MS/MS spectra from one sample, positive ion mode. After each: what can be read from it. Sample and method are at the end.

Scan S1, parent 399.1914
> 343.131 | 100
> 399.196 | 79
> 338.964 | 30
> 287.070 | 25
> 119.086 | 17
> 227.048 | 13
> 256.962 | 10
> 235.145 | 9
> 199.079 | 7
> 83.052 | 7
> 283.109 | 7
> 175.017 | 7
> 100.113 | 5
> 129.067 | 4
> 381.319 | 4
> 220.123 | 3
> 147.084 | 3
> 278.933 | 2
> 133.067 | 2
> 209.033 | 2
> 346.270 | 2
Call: Mass differences fit C4H8 to 343.131. Small ions: 119.086 C9H11+. It comes off at 52 s.

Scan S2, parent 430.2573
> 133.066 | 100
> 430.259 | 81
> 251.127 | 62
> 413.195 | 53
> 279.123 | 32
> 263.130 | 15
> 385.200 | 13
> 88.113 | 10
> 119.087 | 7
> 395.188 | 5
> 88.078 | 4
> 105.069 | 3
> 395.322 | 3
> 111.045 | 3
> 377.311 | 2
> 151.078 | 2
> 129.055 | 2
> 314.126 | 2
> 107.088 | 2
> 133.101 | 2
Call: Mass differences fit C2H7N to 385.200. Small ions: 119.087 C9H11+. It comes off at 52 s.

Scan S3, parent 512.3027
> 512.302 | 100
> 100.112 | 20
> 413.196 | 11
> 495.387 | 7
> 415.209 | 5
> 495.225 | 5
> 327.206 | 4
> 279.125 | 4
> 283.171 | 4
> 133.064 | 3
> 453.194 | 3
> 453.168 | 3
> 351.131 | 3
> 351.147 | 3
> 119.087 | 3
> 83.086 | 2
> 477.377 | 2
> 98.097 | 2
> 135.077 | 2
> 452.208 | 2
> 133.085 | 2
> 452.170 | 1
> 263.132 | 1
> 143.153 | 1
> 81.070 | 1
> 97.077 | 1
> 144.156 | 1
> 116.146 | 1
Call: Small ions: 100.112 C6H14N+, 98.097 C6H12N+, 83.086 C6H11+, 81.070 C6H9+. It comes off at 53 s.

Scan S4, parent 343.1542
> 163.075 | 100 (C10H11O2+)
> 105.033 | 31 (C7H5O+)
> 287.064 | 4
> 223.158 | 4
> 284.153 | 3
> 129.074 | 3
> 326.201 | 2
Call: [M+H]+ of C20H22O5; best candidate, uncertain: Di(propylene glycol) dibenzoate, CC(COCC(C)OC(=O)c1ccccc1)OC(=O)c1ccccc1. Likely class: Benzene and substituted derivatives. Estimated probability 0.68. It comes off at 55 s.
Chance of each structure for C20H22O5 [M+H]+: 68% Di(propylene glycol) dibenzoate, CC(COCC(C)OC(=O)c1ccccc1)OC(=O)c1ccccc1; 9% 2-(2-benzoyloxypropoxy)propyl benzoate, CC(COC(=O)c1ccccc1)OCC(C)OC(=O)c1ccccc1; 8% 3-(3-benzoyloxypropoxy)propyl benzoate, O=C(OCCCOCCCOC(=O)c1ccccc1)c1ccccc1; 8% 2-(1-benzoyloxypropan-2-yloxy)propyl benzoate, CC(COC(=O)c1ccccc1)OC(C)COC(=O)c1ccccc1; 7% other

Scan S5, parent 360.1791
> 163.075 | 100 (C10H11O2+)
> 343.155 | 19 (C20H23O5+ (NH3 lost))
> 105.035 | 14
> 360.180 | 7 (C20H26NO5+ (precursor))
Call: [M+NH4]+ of C20H22O5; a weak lead is Di(propylene glycol) dibenzoate, CC(COCC(C)OC(=O)c1ccccc1)OC(=O)c1ccccc1 or something close to it. This scan alone may not settle the call. Estimated probability 0.58. It comes off at 55 s.
Chance of each structure for C20H22O5 [M+NH4]+: 23% Di(propylene glycol) dibenzoate, CC(COCC(C)OC(=O)c1ccccc1)OC(=O)c1ccccc1; 8% 2-(2-benzoyloxypropoxy)propyl benzoate, CC(COC(=O)c1ccccc1)OCC(C)OC(=O)c1ccccc1; 7% 2-(1-benzoyloxypropan-2-yloxy)propyl benzoate, CC(COC(=O)c1ccccc1)OC(C)COC(=O)c1ccccc1; 6% 3-(3-benzoyloxypropoxy)propyl benzoate, O=C(OCCCOCCCOC(=O)c1ccccc1)c1ccccc1; 56% other

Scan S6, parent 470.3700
> 470.367 | 100 (C23H52NO8+ (precursor))
> 453.342 | 60 (C23H49O8+ (NH3 lost))
> 74.098 | 32
> 100.112 | 24
> 389.340 | 14
> 417.338 | 11
> 327.202 | 11 (C14H31O8+)
> 435.351 | 8
> 133.086 | 8 (C6H13O3+)
> 89.061 | 6 (C4H9O2+)
> 177.111 | 5
> 88.114 | 4
> 371.332 | 4
> 371.197 | 4
> 184.077 | 4
> 88.076 | 4
> 429.150 | 3
> 215.198 | 3
> 371.220 | 3
> 221.152 | 2
> 315.135 | 2
> 102.130 | 2
> 83.086 | 2
> 452.337 | 2
> 407.352 | 2
> 119.085 | 2
> 259.228 | 2
> 383.201 | 2
Call: Ion formula probably C23H52NO8+. Estimated probability 0.54. It comes off at 56 s.

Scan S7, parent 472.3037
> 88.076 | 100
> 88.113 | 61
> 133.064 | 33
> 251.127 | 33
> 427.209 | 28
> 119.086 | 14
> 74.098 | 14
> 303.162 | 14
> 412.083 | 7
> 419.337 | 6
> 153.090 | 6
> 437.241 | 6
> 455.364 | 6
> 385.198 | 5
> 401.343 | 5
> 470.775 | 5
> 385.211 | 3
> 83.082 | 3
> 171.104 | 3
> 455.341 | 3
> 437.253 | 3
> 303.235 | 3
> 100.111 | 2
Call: Small ions: 119.086 C9H11+, 88.113 C5H14N+, 88.076 C4H10NO+. It comes off at 56 s.

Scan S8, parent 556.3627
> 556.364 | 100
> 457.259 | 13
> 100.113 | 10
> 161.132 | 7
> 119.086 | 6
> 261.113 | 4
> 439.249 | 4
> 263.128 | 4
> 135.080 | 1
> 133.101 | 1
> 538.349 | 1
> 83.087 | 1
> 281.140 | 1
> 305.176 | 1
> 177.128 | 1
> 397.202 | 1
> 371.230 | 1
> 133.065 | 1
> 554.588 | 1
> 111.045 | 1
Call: Candidate ion formulas, none certain: C33H50NO6+ (score 0.54, explains 86%); C26H55NO9P+ (score 0.42, explains 86%). If C33H50NO6+: fragment formulas: 457.259 C27H37O6+, 439.249 C27H35O5+, 397.202 C24H29O5+, 305.176 C18H25O4+, 281.140 C15H21O5+, 263.128 C15H19O4+, 261.113 C15H17O4+, 177.128 C12H17O+, 161.132 C12H17+, 135.080 C9H11O+, 133.065 C9H9O+, 119.086 C9H11+, 111.045 C6H7O2+, 100.113 C6H14N+, 83.087 C6H11+. It comes off at 57 s.

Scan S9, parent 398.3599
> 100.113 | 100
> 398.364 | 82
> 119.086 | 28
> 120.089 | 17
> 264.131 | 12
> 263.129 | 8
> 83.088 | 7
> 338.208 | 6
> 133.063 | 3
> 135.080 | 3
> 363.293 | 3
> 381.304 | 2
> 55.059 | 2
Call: Small ions: 119.086 C9H11+, 100.113 C6H14N+. It comes off at 58 s.

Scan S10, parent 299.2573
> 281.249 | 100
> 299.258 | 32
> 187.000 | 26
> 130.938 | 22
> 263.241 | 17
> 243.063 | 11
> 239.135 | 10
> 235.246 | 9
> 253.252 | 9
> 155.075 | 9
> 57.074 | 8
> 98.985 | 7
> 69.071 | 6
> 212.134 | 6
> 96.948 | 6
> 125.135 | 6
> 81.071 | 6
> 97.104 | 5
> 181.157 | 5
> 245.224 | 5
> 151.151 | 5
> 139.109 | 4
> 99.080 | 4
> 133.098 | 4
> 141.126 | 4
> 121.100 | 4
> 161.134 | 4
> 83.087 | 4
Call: Candidate ion formulas, none certain: C18H35O3+ (score 0.72, explains 23%). If C18H35O3+: assigned ions: 281.249 C18H33O2+, 81.071 C6H9+, 69.071 C5H9+. It comes off at 60 s.

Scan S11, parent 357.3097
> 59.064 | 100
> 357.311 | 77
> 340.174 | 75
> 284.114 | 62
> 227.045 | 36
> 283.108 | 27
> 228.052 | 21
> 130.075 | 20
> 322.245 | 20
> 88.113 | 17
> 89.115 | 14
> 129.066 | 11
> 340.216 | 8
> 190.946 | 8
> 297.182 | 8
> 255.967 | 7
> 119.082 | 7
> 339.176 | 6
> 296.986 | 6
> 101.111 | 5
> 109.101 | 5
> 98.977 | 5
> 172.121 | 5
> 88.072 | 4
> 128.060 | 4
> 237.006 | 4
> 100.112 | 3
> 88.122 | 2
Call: Small ions: 129.066 C5H9N2O2+, 119.082 C4H11N2O2+, 88.113 C5H14N+. It comes off at 61 s.

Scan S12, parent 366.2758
> 100.113 | 100 (C6H14N+)
> 366.277 | 77 (C18H41NO4P+ (precursor))
> 267.172 | 33 (C12H28O4P+ (C6H13N lost))
> 98.985 | 27 (H4O4P+)
> 211.109 | 14
> 155.046 | 12
> 83.087 | 12
> 55.058 | 3
> 88.113 | 2
Call: Ion formula probably C18H41NO4P+. Estimated probability 0.69. It comes off at 61 s.

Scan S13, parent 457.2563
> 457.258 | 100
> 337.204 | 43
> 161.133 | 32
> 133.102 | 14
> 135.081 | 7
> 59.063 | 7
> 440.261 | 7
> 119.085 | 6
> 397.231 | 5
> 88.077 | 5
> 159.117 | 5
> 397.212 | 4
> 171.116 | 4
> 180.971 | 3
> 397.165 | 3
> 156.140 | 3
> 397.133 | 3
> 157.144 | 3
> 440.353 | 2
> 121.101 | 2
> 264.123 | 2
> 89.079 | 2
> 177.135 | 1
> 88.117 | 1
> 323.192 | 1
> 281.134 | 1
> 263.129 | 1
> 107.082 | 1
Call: Small ions: 161.133 C12H17+, 159.117 C12H15+, 133.102 C10H13+, 121.101 C9H13+, 119.085 C9H11+. It comes off at 61 s.

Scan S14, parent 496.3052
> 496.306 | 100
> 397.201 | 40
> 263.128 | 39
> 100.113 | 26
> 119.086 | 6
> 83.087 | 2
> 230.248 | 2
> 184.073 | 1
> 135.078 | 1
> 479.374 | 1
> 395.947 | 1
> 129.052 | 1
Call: Candidate ion formulas, none certain: C30H42NO5+ (score 0.54, explains 75%); C23H47NO8P+ (score 0.38, explains 75%). If C30H42NO5+: fragment formulas: 397.201 C24H29O5+, 263.128 C15H19O4+, 230.248 C14H32NO+, 119.086 C9H11+, 100.113 C6H14N+. It comes off at 62 s.

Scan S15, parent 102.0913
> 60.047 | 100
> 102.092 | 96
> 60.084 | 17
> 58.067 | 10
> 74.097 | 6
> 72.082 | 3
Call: Ion formula probably C5H12NO+. It comes off at 63 s.

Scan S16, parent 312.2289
> 267.173 | 100 (C12H28O4P+ (C2H7N lost))
> 98.985 | 99 (H4O4P+)
> 211.109 | 50 (C8H20O4P+)
> 155.047 | 40 (C4H12O4P+)
> 312.229 | 35 (C14H35NO4P+ (precursor))
> 80.974 | 3
Call: Likely formula C14H31O4P ([M+NH4]+, ion C14H35NO4P+). Likely class: Organic phosphoric acids and derivatives. Estimated probability 0.71. It comes off at 63 s.
Chance of each structure for C14H31O4P [M+NH4]+: 11% dibutyl hexyl phosphate, CCCCCCOP(=O)(OCCCC)OCCCC; 4% butyl ethyl octyl phosphate, CCCCCCCCOP(=O)(OCC)OCCCC; 85% other

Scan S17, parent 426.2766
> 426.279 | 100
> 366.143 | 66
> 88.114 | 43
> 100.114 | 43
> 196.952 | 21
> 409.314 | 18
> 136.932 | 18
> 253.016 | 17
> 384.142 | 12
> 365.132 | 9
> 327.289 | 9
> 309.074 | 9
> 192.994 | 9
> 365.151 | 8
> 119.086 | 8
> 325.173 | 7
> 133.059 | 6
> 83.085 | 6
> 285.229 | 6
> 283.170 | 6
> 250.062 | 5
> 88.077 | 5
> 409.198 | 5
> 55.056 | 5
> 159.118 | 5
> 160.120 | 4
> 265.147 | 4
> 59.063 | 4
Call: Small ions: 159.118 C12H15+, 119.086 C9H11+, 83.085 C6H11+. It comes off at 63 s.

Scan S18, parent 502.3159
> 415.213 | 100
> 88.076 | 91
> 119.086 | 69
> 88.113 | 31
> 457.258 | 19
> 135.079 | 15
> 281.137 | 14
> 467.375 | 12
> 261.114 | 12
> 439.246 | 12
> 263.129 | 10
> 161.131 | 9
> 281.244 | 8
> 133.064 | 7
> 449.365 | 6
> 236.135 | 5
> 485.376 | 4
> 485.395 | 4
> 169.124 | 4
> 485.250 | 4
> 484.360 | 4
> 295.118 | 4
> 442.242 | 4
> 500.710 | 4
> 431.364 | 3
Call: Mass differences fit C2H7N to 457.258. Small ions: 119.086 C9H11+, 88.113 C5H14N+, 88.076 C4H10NO+. It comes off at 64 s.

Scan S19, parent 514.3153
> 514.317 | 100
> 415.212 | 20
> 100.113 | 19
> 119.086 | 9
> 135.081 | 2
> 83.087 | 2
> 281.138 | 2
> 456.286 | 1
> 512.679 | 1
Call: Small ions: 119.086 C9H11+, 100.113 C6H14N+. Candidate ion formulas, none certain: C23H49NO9P+ (score 0.35, explains 88%); C30H44NO6+ (score 0.18, explains 88%). It comes off at 64 s.

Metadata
Organism or sample type: Homo sapiens
Method: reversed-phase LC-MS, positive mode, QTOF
Treatment: rest
Material: plasma
Clinical group: scleroderma, low risk of PAH
Title: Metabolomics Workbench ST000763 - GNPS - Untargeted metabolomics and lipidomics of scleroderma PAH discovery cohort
